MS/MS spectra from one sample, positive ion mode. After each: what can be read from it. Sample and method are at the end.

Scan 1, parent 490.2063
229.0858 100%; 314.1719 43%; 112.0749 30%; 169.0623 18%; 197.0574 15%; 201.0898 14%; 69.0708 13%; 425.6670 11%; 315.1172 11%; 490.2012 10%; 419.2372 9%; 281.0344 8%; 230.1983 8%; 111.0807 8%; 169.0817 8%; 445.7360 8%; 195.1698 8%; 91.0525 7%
C25H32NO9+; most likely C25H31NO9 as [M+H]+. No structure assigned. A better scan would help confirm this.
Fragment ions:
- 111.0807: C7H11O+
- 112.0749: C6H10NO+
- 201.0898: C13H13O2+
- 229.0858: C14H13O3+
- 314.1719: C16H26O6+•
- 490.2012: C25H32NO9+ precursor
Candidates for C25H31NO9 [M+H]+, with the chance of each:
- COc1cc(C=CC=CC=CC(=O)N2CCCCC2)ccc1OC1OC(C(=O)O)C(O)C(O)C1O (in silico), p=12%
- none of these, p=88%

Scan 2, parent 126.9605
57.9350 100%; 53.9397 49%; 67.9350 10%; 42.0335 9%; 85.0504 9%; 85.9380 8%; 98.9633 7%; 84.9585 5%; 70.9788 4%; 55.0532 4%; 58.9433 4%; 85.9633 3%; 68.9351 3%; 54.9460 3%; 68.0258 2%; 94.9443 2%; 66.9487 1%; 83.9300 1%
Likely inorganic or metal-containing ion.

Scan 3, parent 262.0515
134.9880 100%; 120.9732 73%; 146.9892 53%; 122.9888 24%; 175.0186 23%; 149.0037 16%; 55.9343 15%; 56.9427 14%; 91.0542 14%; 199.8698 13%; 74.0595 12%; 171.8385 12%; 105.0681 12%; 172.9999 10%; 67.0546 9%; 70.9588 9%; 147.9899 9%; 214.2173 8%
Reads as iron adduct ion (FeC12H16NO2+).

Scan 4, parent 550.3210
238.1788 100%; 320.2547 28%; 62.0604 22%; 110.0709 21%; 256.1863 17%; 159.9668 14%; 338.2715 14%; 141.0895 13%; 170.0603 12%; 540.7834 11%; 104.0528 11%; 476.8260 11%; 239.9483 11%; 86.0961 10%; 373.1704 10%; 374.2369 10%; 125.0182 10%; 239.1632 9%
Low-mass fragments fit 110.0709 C5H8N3+, 86.0961 C5H12N+, 62.0604 C2H8NO+. Possible markers: 110.0709 (histidine immonium).

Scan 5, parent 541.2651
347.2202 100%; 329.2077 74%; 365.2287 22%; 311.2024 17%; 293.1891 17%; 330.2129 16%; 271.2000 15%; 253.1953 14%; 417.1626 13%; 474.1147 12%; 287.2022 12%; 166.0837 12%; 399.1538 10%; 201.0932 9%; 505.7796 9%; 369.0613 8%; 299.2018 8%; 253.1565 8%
No annotation.

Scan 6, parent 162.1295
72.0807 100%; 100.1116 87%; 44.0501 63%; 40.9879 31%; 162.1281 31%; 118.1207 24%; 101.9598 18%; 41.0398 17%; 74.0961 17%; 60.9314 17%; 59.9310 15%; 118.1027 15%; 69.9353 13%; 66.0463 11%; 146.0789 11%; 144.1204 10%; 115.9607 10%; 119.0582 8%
Low-mass fragments fit 100.1116 C6H14N+, 74.0961 C4H12N+, 72.0807 C4H10N+.

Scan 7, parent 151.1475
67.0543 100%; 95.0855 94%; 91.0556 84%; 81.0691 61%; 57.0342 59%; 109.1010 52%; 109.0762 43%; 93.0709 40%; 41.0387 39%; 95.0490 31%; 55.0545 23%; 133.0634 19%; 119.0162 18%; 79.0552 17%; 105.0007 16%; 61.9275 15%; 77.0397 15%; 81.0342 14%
Tentative composition C11H19+. The call may need more than this one scan.

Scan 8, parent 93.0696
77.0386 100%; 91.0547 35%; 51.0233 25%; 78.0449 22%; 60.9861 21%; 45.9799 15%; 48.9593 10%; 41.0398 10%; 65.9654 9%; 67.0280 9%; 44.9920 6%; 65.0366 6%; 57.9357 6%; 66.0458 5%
Tentative composition C7H9+. The call may need more than this one scan.
Fragment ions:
- 51.0233: C4H3+
- 77.0386: C6H5+

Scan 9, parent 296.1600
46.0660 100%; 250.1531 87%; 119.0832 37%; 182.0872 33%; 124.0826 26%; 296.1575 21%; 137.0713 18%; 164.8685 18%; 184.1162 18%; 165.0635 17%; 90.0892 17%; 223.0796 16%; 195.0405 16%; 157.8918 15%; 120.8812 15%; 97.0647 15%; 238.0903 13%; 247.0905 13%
Neutral losses: CH2O2 to 250.1531. Low-mass fragments fit 97.0647 C6H9O+.

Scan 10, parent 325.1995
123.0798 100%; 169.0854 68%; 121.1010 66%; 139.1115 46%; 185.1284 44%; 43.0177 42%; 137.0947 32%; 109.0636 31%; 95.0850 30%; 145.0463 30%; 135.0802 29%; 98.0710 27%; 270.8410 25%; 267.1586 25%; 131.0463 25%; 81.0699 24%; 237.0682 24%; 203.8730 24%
Low-mass fragments fit 139.1115 C9H15O+, 135.0802 C9H11O+, 123.0798 C8H11O+, 121.1010 C9H13+, 98.0710 C4H8N3+, 95.0850 C7H11+, 81.0699 C6H9+, 43.0177 C2H3O+.

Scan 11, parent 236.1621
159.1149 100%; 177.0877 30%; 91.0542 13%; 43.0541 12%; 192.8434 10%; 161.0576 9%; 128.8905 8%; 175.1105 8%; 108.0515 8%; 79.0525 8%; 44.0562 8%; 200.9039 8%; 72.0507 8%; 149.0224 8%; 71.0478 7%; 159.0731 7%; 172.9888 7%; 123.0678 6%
Neutral losses: C3H9N to 177.0877. Low-mass fragments fit 43.0541 C3H7+.

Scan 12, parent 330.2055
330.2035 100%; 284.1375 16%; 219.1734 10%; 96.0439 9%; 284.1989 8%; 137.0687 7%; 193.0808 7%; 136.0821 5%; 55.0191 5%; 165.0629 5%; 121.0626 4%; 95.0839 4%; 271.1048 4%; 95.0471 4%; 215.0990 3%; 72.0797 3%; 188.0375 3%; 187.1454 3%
Neutral losses: CH2O2 to 284.1989. Low-mass fragments fit 96.0439 C5H6NO+.

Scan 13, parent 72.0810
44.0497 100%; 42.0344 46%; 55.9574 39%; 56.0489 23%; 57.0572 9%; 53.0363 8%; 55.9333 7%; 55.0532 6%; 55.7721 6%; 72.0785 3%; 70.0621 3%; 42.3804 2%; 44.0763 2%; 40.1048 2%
Tentative composition C4H10N+.
Fragment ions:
- 42.0344: C2H4N+
- 44.0497: C2H6N+
- 55.0532: C4H7+
- 56.0489: C3H6N+

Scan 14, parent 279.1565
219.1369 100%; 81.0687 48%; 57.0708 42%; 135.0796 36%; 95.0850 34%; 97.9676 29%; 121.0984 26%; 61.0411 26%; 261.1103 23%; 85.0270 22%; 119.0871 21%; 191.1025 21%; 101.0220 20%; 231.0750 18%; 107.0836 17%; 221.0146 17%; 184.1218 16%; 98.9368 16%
Tentative composition C14H24NaO4+.

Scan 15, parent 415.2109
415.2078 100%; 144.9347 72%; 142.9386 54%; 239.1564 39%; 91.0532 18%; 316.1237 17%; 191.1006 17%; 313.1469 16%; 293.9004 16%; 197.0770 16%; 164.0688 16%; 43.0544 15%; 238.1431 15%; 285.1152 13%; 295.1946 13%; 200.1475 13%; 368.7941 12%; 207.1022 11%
Low-mass fragments fit 43.0544 C3H7+.

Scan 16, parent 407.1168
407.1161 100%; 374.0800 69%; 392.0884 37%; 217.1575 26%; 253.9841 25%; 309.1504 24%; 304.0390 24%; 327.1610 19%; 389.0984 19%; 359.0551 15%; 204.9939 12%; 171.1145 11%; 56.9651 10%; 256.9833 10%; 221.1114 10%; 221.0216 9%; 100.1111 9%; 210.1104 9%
No confident match or formula.

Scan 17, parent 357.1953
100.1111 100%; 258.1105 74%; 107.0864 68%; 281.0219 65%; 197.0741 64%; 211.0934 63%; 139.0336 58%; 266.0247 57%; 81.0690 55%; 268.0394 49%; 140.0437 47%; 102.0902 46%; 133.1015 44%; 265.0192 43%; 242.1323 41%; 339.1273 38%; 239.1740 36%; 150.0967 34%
No annotation.

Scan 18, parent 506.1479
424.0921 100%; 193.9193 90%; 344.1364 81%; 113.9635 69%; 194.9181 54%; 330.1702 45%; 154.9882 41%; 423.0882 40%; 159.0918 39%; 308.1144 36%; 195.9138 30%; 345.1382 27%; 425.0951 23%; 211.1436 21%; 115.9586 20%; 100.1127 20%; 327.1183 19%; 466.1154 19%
Low-mass fragments fit 159.0918 C10H11N2+. Possible markers: 159.0918 (tryptophan immonium).

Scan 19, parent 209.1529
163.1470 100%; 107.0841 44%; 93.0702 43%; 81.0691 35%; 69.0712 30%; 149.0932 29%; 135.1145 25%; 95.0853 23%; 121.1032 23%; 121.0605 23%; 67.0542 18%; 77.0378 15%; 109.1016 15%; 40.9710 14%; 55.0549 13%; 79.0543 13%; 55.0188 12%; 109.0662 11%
Neutral losses: CH2O2 to 163.1470. Low-mass fragments fit 95.0853 C7H11+, 93.0702 C7H9+, 79.0543 C6H7+, 67.0542 C5H7+.

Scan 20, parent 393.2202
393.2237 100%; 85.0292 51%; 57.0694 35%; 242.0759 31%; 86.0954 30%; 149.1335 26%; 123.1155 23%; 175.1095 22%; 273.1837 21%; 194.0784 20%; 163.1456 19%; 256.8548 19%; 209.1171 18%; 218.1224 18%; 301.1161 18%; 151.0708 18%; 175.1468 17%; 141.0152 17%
Low-mass fragments fit 57.0694 C4H9+.

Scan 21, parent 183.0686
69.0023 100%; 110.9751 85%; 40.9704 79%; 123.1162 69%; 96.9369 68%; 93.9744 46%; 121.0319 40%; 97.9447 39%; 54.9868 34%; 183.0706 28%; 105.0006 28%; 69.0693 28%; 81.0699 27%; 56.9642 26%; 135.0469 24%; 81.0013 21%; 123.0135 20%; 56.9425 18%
Low-mass fragments fit 81.0699 C6H9+.

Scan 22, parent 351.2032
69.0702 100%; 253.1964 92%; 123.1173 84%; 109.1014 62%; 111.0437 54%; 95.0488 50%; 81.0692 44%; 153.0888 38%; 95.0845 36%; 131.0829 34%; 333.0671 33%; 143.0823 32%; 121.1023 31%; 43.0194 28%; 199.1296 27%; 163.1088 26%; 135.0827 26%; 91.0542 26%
Low-mass fragments fit 111.0437 C6H7O2+, 109.1014 C8H13+, 95.0488 C6H7O+, 91.0542 C7H7+, 69.0702 C5H9+. Possible markers: 91.0542 (benzyl or tropylium).

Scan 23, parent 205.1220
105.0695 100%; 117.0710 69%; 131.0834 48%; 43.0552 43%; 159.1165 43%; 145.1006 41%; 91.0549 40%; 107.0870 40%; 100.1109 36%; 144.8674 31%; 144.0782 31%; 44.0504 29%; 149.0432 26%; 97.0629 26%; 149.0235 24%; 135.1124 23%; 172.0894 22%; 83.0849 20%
The ion is C13H17O2+.

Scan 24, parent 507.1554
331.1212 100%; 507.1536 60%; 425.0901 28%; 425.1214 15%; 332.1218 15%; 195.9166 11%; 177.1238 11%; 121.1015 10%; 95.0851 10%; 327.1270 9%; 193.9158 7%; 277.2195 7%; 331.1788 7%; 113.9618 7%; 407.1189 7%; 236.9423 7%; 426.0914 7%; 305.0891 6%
Low-mass fragments fit 121.1015 C9H13+, 95.0851 C7H11+.

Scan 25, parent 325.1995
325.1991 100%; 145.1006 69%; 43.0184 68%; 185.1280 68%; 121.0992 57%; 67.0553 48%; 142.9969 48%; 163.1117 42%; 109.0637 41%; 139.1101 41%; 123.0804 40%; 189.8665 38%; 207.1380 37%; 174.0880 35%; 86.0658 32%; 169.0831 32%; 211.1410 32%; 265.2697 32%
Low-mass fragments fit 163.1117 C11H15O+, 145.1006 C11H13+, 142.9969 C5H3O5+, 123.0804 C8H11O+.

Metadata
Species: Homo sapiens
MS platform: 6545 Q-TOF LC/MS
Data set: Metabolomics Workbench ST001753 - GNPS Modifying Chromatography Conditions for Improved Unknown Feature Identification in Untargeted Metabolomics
